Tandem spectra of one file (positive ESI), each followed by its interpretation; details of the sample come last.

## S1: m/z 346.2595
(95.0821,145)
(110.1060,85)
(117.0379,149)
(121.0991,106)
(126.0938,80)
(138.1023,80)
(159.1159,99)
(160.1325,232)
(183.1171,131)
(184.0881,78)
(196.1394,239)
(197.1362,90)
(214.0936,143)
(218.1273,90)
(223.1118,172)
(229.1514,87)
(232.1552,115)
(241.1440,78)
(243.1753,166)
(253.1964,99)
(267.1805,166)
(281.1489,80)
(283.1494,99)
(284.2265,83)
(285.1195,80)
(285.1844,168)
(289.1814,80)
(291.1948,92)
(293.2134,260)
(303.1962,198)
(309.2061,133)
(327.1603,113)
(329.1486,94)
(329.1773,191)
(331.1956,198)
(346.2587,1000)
Ion formula probably C18H36NO5+. A better scan would help confirm this. RT 4.0 min.

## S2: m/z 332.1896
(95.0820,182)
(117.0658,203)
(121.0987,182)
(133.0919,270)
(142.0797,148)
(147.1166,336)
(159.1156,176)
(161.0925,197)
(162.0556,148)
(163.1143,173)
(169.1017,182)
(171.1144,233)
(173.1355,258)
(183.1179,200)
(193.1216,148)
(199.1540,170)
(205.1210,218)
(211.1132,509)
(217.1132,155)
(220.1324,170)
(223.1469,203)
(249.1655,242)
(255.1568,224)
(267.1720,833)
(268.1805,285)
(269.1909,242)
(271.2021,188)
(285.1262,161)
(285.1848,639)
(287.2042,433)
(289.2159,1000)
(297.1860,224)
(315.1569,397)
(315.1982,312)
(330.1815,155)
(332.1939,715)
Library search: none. No confident formula. Small ions: 169.1017 C13H13+, 161.0925 C6H13N2O3+, 147.1166 C11H15+, 117.0658 C4H9N2O2+. RT 4.0 min.

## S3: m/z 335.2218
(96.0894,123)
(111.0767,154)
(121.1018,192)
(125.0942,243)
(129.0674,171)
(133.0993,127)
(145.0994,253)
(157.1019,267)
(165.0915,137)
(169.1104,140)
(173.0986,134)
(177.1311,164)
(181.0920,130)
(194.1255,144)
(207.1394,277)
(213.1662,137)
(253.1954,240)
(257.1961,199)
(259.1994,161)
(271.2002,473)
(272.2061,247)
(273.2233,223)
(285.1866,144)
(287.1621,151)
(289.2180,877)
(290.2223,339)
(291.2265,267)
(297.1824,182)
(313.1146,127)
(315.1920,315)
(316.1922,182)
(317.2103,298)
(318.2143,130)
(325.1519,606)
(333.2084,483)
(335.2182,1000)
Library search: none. No confident formula. Losses from the precursor: H2O to 317.2103. Small ions: 165.0915 C10H13O2+. RT 4.1 min.

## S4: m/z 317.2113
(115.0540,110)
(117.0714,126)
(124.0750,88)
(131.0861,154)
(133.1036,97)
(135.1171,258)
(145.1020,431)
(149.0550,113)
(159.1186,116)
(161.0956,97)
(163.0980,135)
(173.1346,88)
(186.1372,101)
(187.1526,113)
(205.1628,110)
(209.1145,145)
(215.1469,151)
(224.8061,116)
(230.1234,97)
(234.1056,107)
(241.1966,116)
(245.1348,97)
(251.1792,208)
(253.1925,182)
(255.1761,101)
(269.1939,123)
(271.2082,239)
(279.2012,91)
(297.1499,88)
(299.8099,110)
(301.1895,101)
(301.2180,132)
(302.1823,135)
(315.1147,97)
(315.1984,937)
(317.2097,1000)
Ion C20H29O3+, likely [M+H]+ of C20H28O3; structure open. RT 4.1 min.

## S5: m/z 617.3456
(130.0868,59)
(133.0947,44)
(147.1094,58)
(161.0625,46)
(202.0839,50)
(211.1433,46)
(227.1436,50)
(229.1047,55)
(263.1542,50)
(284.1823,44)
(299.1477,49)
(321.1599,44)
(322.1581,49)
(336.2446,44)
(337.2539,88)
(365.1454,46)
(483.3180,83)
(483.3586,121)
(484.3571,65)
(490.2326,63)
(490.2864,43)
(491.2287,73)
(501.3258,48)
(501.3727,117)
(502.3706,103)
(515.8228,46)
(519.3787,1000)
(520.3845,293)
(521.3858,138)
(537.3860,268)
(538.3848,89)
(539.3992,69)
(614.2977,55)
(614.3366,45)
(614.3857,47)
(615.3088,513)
Ion formula probably C30H53N2O9S+. RT 4.1 min.

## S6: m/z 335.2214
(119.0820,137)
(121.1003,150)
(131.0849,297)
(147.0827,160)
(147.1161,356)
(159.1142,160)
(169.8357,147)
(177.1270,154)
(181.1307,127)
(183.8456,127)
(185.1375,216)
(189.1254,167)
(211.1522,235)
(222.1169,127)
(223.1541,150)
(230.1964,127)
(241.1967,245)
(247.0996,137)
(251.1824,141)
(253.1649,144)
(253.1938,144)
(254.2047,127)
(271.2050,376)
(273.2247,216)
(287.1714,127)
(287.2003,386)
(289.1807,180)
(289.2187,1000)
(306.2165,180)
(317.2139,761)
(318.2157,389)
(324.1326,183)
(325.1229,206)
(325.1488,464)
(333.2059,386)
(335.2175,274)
Ion C20H31O4+, likely [M+H]+ of C20H30O4; structure open. RT 4.1 min.

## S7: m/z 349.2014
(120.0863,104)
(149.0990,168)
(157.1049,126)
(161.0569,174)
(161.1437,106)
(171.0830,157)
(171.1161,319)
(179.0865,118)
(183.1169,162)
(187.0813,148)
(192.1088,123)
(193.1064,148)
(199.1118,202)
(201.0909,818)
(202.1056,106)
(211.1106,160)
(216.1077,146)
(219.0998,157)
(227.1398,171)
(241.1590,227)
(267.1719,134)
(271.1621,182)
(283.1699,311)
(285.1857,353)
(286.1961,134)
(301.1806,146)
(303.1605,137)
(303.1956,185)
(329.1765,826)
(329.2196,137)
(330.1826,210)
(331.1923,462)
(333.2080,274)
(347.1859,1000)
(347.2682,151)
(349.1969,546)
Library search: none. No confident formula. Losses from the precursor: CH2O2 to 303.1956, C2H6O to 303.1605, CH2O2 + H2O to 285.1857. Small ions: 171.1161 C13H15+. RT 4.1 min.

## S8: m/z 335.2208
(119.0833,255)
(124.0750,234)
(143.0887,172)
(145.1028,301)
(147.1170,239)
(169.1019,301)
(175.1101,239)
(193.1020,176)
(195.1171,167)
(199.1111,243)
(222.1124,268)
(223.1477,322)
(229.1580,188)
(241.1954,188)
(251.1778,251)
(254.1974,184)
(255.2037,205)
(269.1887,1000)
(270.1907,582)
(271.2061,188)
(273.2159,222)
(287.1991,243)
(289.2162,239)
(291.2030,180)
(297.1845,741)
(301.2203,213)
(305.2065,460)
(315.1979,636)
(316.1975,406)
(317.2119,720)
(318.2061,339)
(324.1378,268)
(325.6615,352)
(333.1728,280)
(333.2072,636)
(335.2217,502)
Composition C20H31O4+; not identified further. RT 4.1 min.

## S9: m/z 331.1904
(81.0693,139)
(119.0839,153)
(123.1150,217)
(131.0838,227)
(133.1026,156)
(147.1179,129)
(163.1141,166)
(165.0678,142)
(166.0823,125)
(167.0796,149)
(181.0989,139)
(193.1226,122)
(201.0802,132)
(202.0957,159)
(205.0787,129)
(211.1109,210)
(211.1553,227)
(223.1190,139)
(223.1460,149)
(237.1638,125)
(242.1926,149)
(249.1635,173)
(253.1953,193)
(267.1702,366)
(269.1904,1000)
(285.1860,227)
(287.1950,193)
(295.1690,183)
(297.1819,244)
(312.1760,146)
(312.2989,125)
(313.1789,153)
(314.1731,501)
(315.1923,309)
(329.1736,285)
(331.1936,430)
Ion C20H27O4+, likely [M+H]+ of C20H26O4; structure open. Some main peaks are unassigned, so the spectrum may be mixed. RT 4.1 min.

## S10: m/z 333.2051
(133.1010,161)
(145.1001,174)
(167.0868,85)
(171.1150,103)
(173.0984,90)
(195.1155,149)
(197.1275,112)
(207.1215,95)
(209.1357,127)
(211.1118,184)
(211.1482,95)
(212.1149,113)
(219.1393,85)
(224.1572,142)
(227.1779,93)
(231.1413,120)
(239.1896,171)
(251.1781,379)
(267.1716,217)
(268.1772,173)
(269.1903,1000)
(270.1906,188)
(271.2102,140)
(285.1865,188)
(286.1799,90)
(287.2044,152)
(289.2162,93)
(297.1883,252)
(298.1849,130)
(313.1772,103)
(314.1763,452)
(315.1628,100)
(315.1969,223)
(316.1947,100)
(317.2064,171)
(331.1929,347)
Ion C20H29O4+, likely [M+H]+ of C20H28O4; structure open. RT 4.1 min.

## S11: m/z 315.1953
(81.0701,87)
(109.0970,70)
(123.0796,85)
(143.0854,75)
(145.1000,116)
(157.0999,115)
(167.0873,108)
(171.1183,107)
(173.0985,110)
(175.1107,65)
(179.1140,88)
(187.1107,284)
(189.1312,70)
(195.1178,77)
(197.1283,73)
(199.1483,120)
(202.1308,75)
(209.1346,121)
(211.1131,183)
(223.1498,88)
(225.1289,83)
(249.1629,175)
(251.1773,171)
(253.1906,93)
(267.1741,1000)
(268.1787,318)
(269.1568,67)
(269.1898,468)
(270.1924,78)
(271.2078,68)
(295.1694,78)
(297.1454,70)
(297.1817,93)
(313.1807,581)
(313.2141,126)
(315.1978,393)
Composition C20H27O3+; not identified further. RT 4.1 min.

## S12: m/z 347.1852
(107.0845,70) <C8H11+>
(116.0687,45)
(155.0854,46) <C12H11+>
(159.0785,92)
(161.0612,89)
(161.0955,43) <C11H13O+>
(162.0653,42)
(167.0856,56) <C13H11+>
(169.1018,102) <C13H13+>
(177.0904,71) <C11H13O2+>
(181.0987,86)
(185.0976,60)
(187.1161,43)
(188.0819,72)
(189.0906,51) <C12H13O2+>
(199.1110,53) <C14H15O+>
(201.0931,386)
(202.0925,64)
(213.0879,157)
(219.1011,53) <C13H15O3+>
(227.1044,115)
(237.1649,48)
(265.1618,50)
(267.1793,50)
(269.1910,44)
(283.1683,379) <C19H23O2+ (CH2O2 + H2O lost)>
(284.1740,55)
(285.1822,45)
(301.1783,48)
(302.1842,51)
(303.1963,52) <C19H27O3+ (CO2 lost)>
(329.1738,890) <C20H25O4+ (H2O lost)>
(330.1805,183)
(331.1911,112)
(345.1539,69)
(347.1844,1000) <C20H27O5+ (precursor)>
Ion C20H27O5+, likely [M+H]+ of C20H26O5; structure open. RT 4.1 min.

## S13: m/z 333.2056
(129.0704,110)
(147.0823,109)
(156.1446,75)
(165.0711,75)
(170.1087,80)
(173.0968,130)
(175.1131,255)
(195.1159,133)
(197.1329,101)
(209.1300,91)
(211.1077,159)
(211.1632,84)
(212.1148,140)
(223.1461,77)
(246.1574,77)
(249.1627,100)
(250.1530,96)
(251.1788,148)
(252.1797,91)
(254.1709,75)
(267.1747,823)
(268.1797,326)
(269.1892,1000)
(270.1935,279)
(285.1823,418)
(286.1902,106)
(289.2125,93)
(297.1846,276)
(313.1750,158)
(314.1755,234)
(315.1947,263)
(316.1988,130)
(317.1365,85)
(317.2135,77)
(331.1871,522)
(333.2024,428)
Ion C20H29O4+, likely [M+H]+ of C20H28O4; structure open. RT 4.1 min.

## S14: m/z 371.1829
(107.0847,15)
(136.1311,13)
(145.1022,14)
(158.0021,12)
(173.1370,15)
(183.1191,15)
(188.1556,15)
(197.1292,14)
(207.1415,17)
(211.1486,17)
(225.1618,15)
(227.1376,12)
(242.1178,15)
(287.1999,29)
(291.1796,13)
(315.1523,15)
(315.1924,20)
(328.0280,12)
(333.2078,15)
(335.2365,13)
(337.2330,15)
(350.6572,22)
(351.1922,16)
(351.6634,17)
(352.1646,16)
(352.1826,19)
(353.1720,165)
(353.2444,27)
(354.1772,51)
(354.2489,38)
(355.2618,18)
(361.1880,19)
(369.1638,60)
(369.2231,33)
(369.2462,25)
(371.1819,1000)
Ion formula probably C20H28NaO5+. RT 4.2 min.

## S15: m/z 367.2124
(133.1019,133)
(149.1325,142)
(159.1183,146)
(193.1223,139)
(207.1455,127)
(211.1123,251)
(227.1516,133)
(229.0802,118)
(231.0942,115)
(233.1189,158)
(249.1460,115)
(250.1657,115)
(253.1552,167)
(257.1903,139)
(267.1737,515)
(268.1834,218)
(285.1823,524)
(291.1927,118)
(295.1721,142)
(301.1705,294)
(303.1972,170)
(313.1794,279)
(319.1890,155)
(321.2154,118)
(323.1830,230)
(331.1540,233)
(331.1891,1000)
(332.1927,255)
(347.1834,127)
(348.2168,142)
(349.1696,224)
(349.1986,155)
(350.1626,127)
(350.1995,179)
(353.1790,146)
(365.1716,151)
Ion formula probably C20H31O6+. A better scan would help confirm this. RT 4.2 min.

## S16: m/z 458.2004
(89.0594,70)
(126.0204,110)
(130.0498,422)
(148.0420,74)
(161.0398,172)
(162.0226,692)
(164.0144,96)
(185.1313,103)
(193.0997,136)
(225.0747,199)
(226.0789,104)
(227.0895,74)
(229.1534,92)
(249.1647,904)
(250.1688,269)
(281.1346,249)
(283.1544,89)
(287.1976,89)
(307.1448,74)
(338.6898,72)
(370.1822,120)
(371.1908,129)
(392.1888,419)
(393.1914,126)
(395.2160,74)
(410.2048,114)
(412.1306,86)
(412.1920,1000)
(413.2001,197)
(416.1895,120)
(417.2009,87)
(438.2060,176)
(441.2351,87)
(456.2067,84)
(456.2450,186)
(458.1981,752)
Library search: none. No confident formula. Losses from the precursor: C2H2O to 416.1895. Small ions: 130.0498 C5H8NO3+, 89.0594 C4H9O2+. RT 4.2 min.

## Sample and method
Organism: Mus musculus
MS platform: maXis
Sample metadata: treatment: high-fat diet; antibiotics: none; material: feces; health: FVB NASH driven HCC, CD8ko; strain: FVB; extract: ethanol-water (9:1); time: 4 months; genotype: Cd8a knockout; method: reverse phase C18, ESI positive, maXis Impact HD
Project: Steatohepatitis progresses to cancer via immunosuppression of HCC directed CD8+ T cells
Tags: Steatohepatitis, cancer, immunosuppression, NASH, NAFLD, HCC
